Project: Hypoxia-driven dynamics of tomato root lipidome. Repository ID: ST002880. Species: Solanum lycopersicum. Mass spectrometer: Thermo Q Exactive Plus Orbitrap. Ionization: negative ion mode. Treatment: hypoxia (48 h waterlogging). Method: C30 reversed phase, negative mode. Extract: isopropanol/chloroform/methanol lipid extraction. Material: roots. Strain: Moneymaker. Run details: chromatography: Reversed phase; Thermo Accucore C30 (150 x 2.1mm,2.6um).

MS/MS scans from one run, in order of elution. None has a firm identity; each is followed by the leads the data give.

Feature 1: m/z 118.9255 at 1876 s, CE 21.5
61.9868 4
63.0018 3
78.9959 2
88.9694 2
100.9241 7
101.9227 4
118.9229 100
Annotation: Likely inorganic or metal-containing ion. Confidence 0.65. The spectrum may be mixed.

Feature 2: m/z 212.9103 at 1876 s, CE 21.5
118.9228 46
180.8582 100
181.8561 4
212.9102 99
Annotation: Likely inorganic or metal-containing ion. Confidence 0.80.

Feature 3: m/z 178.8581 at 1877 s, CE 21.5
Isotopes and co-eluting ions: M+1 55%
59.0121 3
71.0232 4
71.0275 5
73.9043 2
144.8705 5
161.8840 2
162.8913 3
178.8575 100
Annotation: Likely inorganic or metal-containing ion. This scan alone may not settle the call. Confidence 0.78.

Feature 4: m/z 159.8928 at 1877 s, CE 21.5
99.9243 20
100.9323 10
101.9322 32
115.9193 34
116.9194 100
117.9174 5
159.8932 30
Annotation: Likely inorganic or metal-containing ion. Confidence 0.80. The spectrum may be mixed.

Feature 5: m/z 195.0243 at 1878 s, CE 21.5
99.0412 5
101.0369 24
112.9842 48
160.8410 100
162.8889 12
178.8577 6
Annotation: Likely inorganic or metal-containing ion. Confidence 0.80. The spectrum may be mixed.

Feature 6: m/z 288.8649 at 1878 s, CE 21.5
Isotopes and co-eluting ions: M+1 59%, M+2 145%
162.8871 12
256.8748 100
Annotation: Likely inorganic or metal-containing ion. This scan alone may not settle the call. Confidence 0.78.

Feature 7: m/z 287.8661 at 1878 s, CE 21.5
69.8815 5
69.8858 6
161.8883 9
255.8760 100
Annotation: Likely inorganic or metal-containing ion. This scan alone may not settle the call. Confidence 0.78.

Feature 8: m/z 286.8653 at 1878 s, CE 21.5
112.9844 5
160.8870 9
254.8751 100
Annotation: Likely inorganic or metal-containing ion. This scan alone may not settle the call. Confidence 0.78.

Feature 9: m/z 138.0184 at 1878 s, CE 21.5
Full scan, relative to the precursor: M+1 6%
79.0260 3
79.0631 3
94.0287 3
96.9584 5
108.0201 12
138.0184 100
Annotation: Likely inorganic or metal-containing ion. This scan alone may not settle the call. Confidence 0.78.

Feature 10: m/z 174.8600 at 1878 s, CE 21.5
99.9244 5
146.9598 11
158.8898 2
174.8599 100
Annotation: Likely inorganic or metal-containing ion. Confidence 0.80.

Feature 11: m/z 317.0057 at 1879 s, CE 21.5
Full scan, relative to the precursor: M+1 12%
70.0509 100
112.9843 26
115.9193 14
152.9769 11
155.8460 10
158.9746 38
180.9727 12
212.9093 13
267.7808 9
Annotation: Likely inorganic or metal-containing ion. This scan alone may not settle the call. Confidence 0.78.

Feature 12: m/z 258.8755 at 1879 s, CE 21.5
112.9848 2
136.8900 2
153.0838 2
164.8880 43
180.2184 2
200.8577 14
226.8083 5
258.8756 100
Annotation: Likely inorganic or metal-containing ion. This scan alone may not settle the call. Confidence 0.78.

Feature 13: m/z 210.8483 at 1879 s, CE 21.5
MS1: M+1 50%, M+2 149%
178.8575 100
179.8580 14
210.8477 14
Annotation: Likely inorganic or metal-containing ion. Confidence 0.80.

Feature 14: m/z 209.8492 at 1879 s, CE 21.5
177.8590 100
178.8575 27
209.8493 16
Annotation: Likely inorganic or metal-containing ion. Confidence 0.80.

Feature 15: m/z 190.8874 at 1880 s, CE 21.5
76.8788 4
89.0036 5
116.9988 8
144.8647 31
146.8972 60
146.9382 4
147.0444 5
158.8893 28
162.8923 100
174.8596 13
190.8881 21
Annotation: Likely inorganic or metal-containing ion. Confidence 0.80. The spectrum may be mixed.

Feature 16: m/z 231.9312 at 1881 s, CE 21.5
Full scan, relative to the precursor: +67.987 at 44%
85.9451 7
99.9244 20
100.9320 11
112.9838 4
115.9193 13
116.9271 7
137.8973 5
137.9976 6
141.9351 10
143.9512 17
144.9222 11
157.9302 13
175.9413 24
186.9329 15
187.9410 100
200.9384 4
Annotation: Likely inorganic or metal-containing ion. Confidence 0.80.

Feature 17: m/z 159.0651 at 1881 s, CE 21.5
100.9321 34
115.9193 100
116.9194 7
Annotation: Likely inorganic or metal-containing ion. Confidence 0.80. The spectrum may be mixed.

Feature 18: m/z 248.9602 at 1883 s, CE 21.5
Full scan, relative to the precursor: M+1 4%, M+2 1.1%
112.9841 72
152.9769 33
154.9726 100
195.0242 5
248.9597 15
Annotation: Likely inorganic or metal-containing ion. Confidence 0.80.

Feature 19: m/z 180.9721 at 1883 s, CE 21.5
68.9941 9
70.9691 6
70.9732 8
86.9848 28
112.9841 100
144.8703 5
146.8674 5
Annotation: Likely inorganic or metal-containing ion. Confidence 0.80. The spectrum may be mixed.

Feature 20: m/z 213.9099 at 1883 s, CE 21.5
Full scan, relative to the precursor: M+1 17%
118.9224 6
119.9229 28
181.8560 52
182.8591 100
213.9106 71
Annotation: Likely inorganic or metal-containing ion. Confidence 0.80.

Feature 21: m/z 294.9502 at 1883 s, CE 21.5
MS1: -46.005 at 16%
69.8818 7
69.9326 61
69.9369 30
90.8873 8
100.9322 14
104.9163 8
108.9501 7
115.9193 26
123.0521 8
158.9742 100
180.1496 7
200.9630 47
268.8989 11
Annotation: Likely inorganic or metal-containing ion. Confidence 0.80.

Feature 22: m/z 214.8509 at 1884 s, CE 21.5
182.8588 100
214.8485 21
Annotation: Likely inorganic or metal-containing ion. This scan alone may not settle the call. Confidence 0.78. The spectrum may be mixed.
